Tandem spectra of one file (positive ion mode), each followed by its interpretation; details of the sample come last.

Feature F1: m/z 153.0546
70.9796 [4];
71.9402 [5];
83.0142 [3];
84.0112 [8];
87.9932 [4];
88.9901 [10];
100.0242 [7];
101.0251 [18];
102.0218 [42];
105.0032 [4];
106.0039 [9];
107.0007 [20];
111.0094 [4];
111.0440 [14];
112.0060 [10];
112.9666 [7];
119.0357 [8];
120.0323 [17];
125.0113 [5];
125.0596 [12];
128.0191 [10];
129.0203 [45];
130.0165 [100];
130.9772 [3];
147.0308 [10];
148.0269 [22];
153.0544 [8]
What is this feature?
Best ion formula, uncertain: C8H9O3+. Much of the strong signal is not assigned to this ion. It comes off at 14 s.

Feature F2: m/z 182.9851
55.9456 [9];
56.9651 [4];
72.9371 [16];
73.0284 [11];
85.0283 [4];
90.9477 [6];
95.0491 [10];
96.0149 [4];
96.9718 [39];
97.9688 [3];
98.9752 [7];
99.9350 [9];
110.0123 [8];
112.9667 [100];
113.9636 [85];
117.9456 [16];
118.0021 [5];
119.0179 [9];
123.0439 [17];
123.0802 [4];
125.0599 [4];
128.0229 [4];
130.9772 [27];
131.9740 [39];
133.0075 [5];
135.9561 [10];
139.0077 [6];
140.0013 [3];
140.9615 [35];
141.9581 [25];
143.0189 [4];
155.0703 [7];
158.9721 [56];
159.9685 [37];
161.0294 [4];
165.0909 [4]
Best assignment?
Likely inorganic or metal-containing ion. Estimated probability 0.80. It comes off at 14 s.

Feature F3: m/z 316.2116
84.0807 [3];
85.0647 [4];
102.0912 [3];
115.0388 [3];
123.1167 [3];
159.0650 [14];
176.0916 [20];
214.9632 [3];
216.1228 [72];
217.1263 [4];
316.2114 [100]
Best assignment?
Tentatively COC(=O)CCC(=O)OCCN1C(C)(C)CC(O)CC1(C)C (C16H29NO5, [M+H]+). Estimated probability 0.65. It comes off at 18 s.
Structure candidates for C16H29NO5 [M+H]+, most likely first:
  COC(=O)CCC(=O)OCCN1C(C)(C)CC(O)CC1(C)C: 0.65
  C=C(CC(=O)OC)OOCCN1C(C)(C)CC(O)CC1(C)C: 0.06
  COC(=O)CCC(=O)OCCN1C(C)(C)CCC(O)C1(C)C: 0.03
  other: 0.26
Annotated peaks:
  85.0647: C5H9O+
  102.0912: C5H12NO+
  115.0388: C5H7O3+
  123.1167: C9H15+
  159.0650: C7H11O4+
  176.0916: C7H14NO4+
  216.1228: C10H18NO4+
  316.2114: C16H30NO5+ precursor

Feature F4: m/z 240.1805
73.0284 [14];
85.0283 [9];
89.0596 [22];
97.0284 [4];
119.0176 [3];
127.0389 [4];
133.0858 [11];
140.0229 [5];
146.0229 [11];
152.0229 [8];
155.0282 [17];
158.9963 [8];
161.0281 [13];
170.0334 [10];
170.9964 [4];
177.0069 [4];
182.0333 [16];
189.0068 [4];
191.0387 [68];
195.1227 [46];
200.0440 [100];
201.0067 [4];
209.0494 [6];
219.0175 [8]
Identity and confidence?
Best ion formula, uncertain: C10H26NO5+. Much of the strong signal is not assigned to this ion. It comes off at 20 s.

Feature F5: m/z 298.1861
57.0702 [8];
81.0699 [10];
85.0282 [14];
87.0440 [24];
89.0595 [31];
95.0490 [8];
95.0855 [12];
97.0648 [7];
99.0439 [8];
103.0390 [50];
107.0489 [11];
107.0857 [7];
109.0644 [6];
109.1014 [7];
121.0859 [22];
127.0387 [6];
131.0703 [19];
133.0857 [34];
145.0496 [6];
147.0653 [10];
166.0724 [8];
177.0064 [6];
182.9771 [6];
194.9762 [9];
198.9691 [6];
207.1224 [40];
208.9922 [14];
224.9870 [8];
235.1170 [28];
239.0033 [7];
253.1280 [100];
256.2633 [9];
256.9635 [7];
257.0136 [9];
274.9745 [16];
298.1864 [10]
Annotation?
Likely formula C12H24O7 ([M+NH4]+, ion C12H28NO7+). This scan alone may not settle the call. Estimated probability 0.89. It comes off at 22 s.
Structure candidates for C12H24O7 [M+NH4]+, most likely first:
  CCOC(=O)COCCOCCOCCOCCO: 0.43
  other: 0.57
Annotated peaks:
  57.0702: C4H9+
  81.0699: C6H9+
  85.0282: C4H5O2+
  87.0440: C4H7O2+
  89.0595: C4H9O2+
  95.0490: C6H7O+
  95.0855: C7H11+
  97.0648: C6H9O+
  99.0439: C5H7O2+
  103.0390: C4H7O3+
  107.0489: C7H7O+
  107.0857: C8H11+
  109.0644: C7H9O+
  109.1014: C8H13+
  121.0859: C5H13O3+
  127.0387: C6H7O3+
  131.0703: C6H11O3+
  133.0857: C6H13O3+
  145.0496: C6H9O4+
  147.0653: C6H11O4+
  207.1224: C9H19O5+ (C3H9NO2 lost)
  235.1170: C10H19O6+ (C2H9NO lost)
  253.1280: C10H21O7+ (C2H7N lost)
  298.1864: C12H28NO7+ precursor

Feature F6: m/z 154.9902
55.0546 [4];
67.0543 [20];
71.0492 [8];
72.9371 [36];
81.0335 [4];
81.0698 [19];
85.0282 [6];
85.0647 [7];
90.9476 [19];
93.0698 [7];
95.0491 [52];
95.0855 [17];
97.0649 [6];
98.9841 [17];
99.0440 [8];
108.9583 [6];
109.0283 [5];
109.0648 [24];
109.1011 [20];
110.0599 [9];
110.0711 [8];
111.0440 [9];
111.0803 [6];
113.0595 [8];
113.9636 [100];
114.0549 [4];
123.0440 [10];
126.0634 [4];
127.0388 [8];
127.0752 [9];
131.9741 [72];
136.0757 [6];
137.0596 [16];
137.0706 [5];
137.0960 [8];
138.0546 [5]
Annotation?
Reads as iron adduct ion (FeC4H7N2O+). Estimated probability 0.89. It comes off at 23 s.

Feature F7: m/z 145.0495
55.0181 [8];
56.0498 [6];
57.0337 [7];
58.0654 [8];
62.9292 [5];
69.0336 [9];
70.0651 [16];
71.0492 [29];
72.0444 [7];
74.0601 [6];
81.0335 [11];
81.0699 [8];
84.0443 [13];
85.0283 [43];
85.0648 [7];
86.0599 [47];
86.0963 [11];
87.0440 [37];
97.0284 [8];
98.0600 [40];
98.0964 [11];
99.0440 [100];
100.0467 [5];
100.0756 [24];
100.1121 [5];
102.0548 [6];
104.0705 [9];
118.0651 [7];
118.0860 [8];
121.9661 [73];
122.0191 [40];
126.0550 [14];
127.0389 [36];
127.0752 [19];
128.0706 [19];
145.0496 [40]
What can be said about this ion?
Precursor loses H2O to 127.0389, CH2O2 to 99.0440, C2H4O2 to 85.0283, C2H2O3 to 71.0492. Small ions: 127.0389 C6H7O3+, 99.0440 C5H7O2+, 97.0284 C5H5O2+, 87.0440 C4H7O2+, 85.0648 C5H9O+, 85.0283 C4H5O2+, 84.0443 C4H6NO+, 81.0335 C5H5O+, 72.0444 C3H6NO+, 71.0492 C4H7O+, 69.0336 C4H5O+, 57.0337 C3H5O+, 55.0181 C3H3O+. It comes off at 24 s.

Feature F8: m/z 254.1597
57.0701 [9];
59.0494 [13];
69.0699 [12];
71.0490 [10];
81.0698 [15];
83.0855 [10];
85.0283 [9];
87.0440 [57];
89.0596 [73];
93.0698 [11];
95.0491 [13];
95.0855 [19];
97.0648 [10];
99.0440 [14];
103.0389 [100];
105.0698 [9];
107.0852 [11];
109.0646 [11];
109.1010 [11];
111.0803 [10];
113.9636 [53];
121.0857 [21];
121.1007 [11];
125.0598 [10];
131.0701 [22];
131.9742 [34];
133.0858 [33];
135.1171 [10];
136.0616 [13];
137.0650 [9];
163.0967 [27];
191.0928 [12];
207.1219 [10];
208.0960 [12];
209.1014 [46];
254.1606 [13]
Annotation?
Best ion formula, uncertain: C10H24NO6+. Estimated probability 0.56. It comes off at 24 s.
Annotated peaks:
  57.0701: C4H9+
  59.0494: C3H7O+
  69.0699: C5H9+
  71.0490: C4H7O+
  81.0698: C6H9+
  83.0855: C6H11+
  85.0283: C4H5O2+
  87.0440: C4H7O2+
  89.0596: C4H9O2+
  93.0698: C7H9+
  95.0491: C6H7O+
  95.0855: C7H11+
  97.0648: C6H9O+
  99.0440: C5H7O2+
  103.0389: C4H7O3+
  105.0698: C8H9+
  107.0852: C8H11+
  109.0646: C7H9O+
  109.1010: C8H13+
  111.0803: C7H11O+
  121.0857: C5H13O3+
  121.1007: C9H13+
  125.0598: C7H9O2+
  131.0701: C6H11O3+
  133.0858: C6H13O3+
  163.0967: C7H15O4+ (C3H9NO2 lost)
  207.1219: C9H19O5+ (CH5NO lost)
  209.1014: C8H17O6+ (C2H7N lost)
  254.1606: C10H24NO6+ precursor

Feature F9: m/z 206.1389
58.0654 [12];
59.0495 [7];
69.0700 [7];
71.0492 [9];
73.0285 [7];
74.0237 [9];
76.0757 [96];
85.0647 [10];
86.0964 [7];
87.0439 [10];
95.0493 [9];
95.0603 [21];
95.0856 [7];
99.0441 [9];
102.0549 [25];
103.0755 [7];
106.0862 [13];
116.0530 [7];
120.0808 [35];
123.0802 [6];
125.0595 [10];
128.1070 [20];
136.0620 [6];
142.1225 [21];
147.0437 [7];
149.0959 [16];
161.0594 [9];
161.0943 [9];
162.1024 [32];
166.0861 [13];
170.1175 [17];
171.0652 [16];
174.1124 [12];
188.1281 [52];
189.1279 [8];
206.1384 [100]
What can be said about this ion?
Likely Dexpanthenol, CC(C)(CO)C(O)C(=O)NCCCO (C9H19NO4, [M+H]+). Class: Fatty Acyls. Estimated probability 0.79. It comes off at 26 s.
Structure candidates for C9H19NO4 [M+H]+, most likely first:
  Dexpanthenol, CC(C)(CO)C(O)C(=O)NCCCO: 0.79
  other: 0.21
Annotated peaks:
  58.0654: C3H8N+
  59.0495: C3H7O+
  69.0700: C5H9+
  71.0492: C4H7O+
  73.0285: C3H5O2+
  74.0237: C2H4NO2+
  76.0757: C3H10NO+
  85.0647: C5H9O+
  86.0964: C5H12N+
  87.0439: C4H7O2+
  95.0493: C6H7O+
  95.0856: C7H11+
  99.0441: C5H7O2+
  102.0549: C4H8NO2+ (*C(=O)NCCCO)
  103.0755: C5H11O2+ (*C(O)C(C)(C)CO)
  106.0862: C4H12NO2+
  120.0808: C8H10N+ (CH10O4 lost)
  123.0802: C8H11O+ (CH9NO3 lost)
  125.0595: C7H9O2+ (C2H11NO2 lost)
  128.1070: C7H14NO+ (C2H6O3 lost)
  142.1225: C8H16NO+ (CH2O2 + H2O lost)
  170.1175: C9H16NO2+ (2 H2O lost)
  174.1124: C8H16NO3+ (CH4O lost)
  188.1281: C9H18NO3+ (H2O lost)
  206.1384: C9H20NO4+ precursor

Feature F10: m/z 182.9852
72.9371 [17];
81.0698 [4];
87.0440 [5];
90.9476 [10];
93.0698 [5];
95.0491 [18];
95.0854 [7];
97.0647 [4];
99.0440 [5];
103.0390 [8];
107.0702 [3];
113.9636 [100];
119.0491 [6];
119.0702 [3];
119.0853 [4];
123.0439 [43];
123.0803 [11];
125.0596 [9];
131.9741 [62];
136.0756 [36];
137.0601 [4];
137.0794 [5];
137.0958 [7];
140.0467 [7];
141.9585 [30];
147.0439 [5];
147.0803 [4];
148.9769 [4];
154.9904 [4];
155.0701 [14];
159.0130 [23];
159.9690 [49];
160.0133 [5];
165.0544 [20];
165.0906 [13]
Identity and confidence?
Reads as iron adduct ion (FeC5H7N2O2+). Estimated probability 0.88. It comes off at 27 s.

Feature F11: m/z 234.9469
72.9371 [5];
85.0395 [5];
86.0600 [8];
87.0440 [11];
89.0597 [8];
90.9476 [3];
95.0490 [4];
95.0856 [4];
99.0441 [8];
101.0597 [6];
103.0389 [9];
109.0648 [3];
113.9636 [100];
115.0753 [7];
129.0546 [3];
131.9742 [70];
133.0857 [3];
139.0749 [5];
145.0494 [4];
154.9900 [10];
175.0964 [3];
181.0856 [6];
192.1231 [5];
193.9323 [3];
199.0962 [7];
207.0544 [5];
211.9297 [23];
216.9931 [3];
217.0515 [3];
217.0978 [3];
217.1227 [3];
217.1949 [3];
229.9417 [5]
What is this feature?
Reads as iron adduct ion (FeC4H7N2O4S+). Estimated probability 0.63. It comes off at 29 s.

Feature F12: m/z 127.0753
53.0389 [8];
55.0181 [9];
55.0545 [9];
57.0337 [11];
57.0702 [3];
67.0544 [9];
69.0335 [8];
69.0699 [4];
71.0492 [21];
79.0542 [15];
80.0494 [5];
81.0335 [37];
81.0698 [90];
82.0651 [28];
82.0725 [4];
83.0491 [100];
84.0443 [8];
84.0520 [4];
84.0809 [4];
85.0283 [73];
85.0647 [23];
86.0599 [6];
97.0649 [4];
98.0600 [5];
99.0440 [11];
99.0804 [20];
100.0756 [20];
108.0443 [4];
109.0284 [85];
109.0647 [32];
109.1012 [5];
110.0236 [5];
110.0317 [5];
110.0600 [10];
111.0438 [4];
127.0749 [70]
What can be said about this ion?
Likely formula C7H10O2 ([M+H]+, ion C7H11O2+). Estimated probability 0.76. It comes off at 29 s.
Structure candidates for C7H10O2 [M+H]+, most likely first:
  2-oxohept-3-enal, CCCC=CC(=O)C=O: 0.08
  5-propylfuran-3-one, CCCC1=CC(=O)CO1: 0.06
  2-propylbut-2-enedial, CCCC(C=O)=CC=O: 0.04
  4-oxohept-2-enal, CCCC(=O)C=CC=O: 0.04
  other: 0.78
Annotated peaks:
  53.0389: C4H5+ (C3H6O2 lost)
  55.0181: C3H3O+ (C4H8O lost)
  55.0545: C4H7+ (C3H4O2 lost)
  57.0337: C3H5O+ (C4H6O lost)
  67.0544: C5H7+ (C2H4O2 lost)
  69.0335: C4H5O+ (C3H6O lost)
  71.0492: C4H7O+ (C3H4O lost)
  79.0542: C6H7+ (CH4O2 lost)
  81.0335: C5H5O+ (C2H6O lost)
  81.0698: C6H9+ (CH2O2 lost)
  83.0491: C5H7O+ (C2H4O lost)
  85.0283: C4H5O2+ (C3H6 lost)
  85.0647: C5H9O+ (C2H2O lost)
  99.0440: C5H7O2+ (C2H4 lost)
  99.0804: C6H11O+ (CO lost)
  109.0647: C7H9O+ (H2O lost)
  111.0438: C6H7O2+ (CH4 lost)
  127.0749: C7H11O2+ precursor

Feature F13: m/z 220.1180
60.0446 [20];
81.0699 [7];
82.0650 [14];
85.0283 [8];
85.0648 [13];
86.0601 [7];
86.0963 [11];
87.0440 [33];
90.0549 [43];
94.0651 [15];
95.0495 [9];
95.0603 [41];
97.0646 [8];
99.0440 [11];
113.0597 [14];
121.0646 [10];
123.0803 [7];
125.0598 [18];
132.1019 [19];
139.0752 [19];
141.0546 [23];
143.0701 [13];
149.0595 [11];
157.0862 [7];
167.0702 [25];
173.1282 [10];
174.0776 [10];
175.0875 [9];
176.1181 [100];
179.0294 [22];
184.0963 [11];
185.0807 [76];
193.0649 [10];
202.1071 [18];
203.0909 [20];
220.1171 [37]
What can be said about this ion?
The ion is C9H18NO5+. This scan alone may not settle the call. Estimated probability 0.98. It comes off at 31 s.
Annotated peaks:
  81.0699: C6H9+
  85.0283: C4H5O2+
  85.0648: C5H9O+
  87.0440: C4H7O2+
  95.0495: C6H7O+
  99.0440: C5H7O2+
  113.0597: C6H9O2+
  121.0646: C8H9O+ (CH9NO4 lost)
  123.0803: C8H11O+ (CH7NO4 lost)
  125.0598: C7H9O2+ (C2H9NO3 lost)
  139.0752: C8H11O2+ (CH7NO3 lost)
  141.0546: C7H9O3+ (C2H9NO2 lost)
  143.0701: C7H11O3+ (C2H7NO2 lost)
  149.0595: C9H9O2+ (H9NO3 lost)
  157.0862: C8H13O3+ (CH5NO2 lost)
  167.0702: C9H11O3+ (2 H2O + NH3 lost)
  184.0963: C9H14NO3+ (2 H2O lost)
  185.0807: C9H13O4+ (H2O + NH3 lost)
  202.1071: C9H16NO4+ (H2O lost)
  203.0909: C9H15O5+ (NH3 lost)
  220.1171: C9H18NO5+ precursor

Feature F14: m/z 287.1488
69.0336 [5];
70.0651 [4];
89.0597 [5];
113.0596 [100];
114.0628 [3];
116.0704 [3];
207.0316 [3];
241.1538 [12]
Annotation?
Likely formula C14H22O6 ([M+H]+, ion C14H23O6+). Estimated probability 0.73. It comes off at 33 s.
Structure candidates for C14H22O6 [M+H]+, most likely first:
  C=C(C)C(=O)OCCOCCOCCOC(=O)C(=C)C: 0.44
  other: 0.56
Annotated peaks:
  69.0336: C4H5O+
  89.0597: C4H9O2+
  113.0596: C6H9O2+

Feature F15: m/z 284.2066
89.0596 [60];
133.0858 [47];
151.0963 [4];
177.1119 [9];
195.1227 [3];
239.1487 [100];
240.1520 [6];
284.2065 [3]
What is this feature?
Tentatively 3,6,9,12,15-Pentaoxaheptadecan-1-ol, CCOCCOCCOCCOCCOCCO (C12H26O6, [M+NH4]+). Estimated probability 0.55. It comes off at 39 s.
Structure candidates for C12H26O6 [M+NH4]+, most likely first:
  3,6,9,12,15-Pentaoxaheptadecan-1-ol, CCOCCOCCOCCOCCOCCO: 0.55
  other: 0.45
Annotated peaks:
  89.0596: C4H9O2+
  133.0858: C6H13O3+
  151.0963: C6H15O4+
  239.1487: C10H23O6+ (C2H7N lost)
  284.2065: C12H30NO6+ precursor

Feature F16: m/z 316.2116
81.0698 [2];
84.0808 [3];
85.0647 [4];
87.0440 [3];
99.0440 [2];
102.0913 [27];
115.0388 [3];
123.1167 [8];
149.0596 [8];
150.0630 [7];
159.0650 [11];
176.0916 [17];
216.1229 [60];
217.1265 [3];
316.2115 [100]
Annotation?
Tentatively COC(=O)CCC(=O)OCCN1C(C)(C)CC(O)CC1(C)C (C16H29NO5, [M+H]+). Estimated probability 0.63. It comes off at 40 s.
Structure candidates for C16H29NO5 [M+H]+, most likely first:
  COC(=O)CCC(=O)OCCN1C(C)(C)CC(O)CC1(C)C: 0.63
  C=C(CC(=O)OC)OOCCN1C(C)(C)CC(O)CC1(C)C: 0.06
  COC(=O)CCC(=O)OCCN1C(C)(C)CCC(O)C1(C)C: 0.03
  other: 0.28
Annotated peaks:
  84.0808: C5H10N+
  85.0647: C5H9O+
  87.0440: C4H7O2+
  102.0913: C5H12NO+
  115.0388: C5H7O3+
  123.1167: C9H15+
  149.0596: C9H9O2+
  159.0650: C7H11O4+
  176.0916: C7H14NO4+
  216.1229: C10H18NO4+
  316.2115: C16H30NO5+ precursor

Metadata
Source given for the study: built environment
Instrument: Q Exactive
Study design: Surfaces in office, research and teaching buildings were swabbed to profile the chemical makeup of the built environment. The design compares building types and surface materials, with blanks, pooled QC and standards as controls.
Surface location: floor_addIfOfficeOrLab
Method: C18 positive ESI Q Exactive Plus
Material: metal surface swab
Setting: teaching building
Extract: 50% ethanol
Study: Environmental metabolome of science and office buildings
Tags: built environment
MassIVE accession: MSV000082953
